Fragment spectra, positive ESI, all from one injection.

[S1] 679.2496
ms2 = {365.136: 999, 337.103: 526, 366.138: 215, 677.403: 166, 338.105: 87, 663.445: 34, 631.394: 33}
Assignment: Ranked ion formulas (unconfirmed): C35H39N2O12+, score 0.10. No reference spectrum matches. Retention 652 s.

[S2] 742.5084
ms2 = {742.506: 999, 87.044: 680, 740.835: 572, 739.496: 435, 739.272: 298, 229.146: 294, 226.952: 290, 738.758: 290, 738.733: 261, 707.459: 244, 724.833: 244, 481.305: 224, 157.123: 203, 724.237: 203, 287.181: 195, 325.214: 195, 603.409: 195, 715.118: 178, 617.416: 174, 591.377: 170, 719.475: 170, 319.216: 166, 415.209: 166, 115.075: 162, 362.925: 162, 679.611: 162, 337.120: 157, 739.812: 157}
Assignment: Low-mass fragments fit 157.123 C9H17O2+, 87.044 C4H7O2+. No confident formula. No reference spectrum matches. Retention 655 s.

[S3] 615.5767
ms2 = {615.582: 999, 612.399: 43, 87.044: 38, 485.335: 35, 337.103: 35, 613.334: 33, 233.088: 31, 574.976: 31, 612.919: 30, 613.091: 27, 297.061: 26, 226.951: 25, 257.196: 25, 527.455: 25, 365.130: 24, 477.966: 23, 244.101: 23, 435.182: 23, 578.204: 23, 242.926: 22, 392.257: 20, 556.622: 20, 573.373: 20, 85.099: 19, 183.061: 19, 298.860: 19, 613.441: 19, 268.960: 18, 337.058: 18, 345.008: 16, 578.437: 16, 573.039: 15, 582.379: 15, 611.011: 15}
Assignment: Best ion formula, uncertain: C38H76N2NaO2+. Another ion of the same compound would help confirm this. Retention 646 s.

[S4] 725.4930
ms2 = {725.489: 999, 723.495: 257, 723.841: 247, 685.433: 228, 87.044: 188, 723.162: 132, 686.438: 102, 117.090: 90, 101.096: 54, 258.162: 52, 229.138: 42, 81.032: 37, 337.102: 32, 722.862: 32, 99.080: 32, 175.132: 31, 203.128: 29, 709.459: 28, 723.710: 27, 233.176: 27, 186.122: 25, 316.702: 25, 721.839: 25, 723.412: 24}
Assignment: Low-mass fragments fit 101.096 C6H13O+, 87.044 C4H7O2+. No confident formula. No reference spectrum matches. Retention 645 s.

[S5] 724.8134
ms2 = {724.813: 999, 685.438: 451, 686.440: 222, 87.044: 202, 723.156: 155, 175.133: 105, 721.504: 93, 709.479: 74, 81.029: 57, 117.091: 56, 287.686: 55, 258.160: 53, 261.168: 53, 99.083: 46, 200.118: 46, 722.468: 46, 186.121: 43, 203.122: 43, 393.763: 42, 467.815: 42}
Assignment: Low-mass fragments fit 117.091 C6H13O2+, 87.044 C4H7O2+. No confident formula. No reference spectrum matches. Retention 645 s.

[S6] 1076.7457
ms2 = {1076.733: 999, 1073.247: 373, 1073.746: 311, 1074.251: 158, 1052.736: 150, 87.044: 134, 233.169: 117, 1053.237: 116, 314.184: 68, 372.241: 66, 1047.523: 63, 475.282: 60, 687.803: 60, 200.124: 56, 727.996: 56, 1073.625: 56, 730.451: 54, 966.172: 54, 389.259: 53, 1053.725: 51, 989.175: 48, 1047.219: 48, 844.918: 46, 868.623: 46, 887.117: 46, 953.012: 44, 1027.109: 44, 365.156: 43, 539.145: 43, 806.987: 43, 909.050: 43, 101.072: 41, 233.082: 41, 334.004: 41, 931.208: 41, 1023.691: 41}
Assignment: Low-mass fragments fit 101.072 C4H9N2O+, 87.044 C4H7O2+. No confident formula. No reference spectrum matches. Retention 647 s.

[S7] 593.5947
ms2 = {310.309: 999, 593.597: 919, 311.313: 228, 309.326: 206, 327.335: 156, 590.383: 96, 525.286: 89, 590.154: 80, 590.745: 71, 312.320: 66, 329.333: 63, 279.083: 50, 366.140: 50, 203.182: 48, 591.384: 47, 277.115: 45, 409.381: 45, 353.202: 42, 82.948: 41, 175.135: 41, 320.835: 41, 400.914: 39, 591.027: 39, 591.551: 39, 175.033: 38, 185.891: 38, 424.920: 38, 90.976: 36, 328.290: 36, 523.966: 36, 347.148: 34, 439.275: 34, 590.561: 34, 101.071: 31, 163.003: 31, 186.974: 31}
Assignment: Tentatively CCCCCCCCCCCCCCCCCC(=O)NCCNC(=O)CCCCCCCCCCCCCCCCC or a related isomer (C38H76N2O2, [M+H]+). A better scan would help confirm this. Retention 649 s.
Annotated peaks: 309.326: C20H41N2+; 310.309: C20H40NO+; 327.335: C20H43N2O+; 593.597: precursor
Candidates for C38H76N2O2 [M+H]+, with the chance of each: CCCCCCCCCCCCCCCCCC(=O)NCCNC(=O)CCCCCCCCCCCCCCCCC: 0.66; CC(C)CCCCCCCCCCCCCCC(=O)NCCNC(=O)CCCCCCCCCCCCCCC(C)C: 0.06; not listed: 0.28

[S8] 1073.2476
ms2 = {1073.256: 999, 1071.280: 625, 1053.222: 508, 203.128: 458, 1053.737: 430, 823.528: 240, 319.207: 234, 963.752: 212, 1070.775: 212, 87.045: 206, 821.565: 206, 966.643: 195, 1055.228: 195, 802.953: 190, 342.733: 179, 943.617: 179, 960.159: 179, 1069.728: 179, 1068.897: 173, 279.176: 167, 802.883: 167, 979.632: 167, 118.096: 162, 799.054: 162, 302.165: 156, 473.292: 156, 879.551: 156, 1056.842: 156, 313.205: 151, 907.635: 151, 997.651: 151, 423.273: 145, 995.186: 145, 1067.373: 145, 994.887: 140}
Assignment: Low-mass fragments fit 118.096 C4H12N3O+, 87.045 C4H7O2+. No confident formula. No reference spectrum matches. Retention 642 s.

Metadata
MS platform: maXis
This injection: run type: blank
Data set: Danone fermentation study
Repository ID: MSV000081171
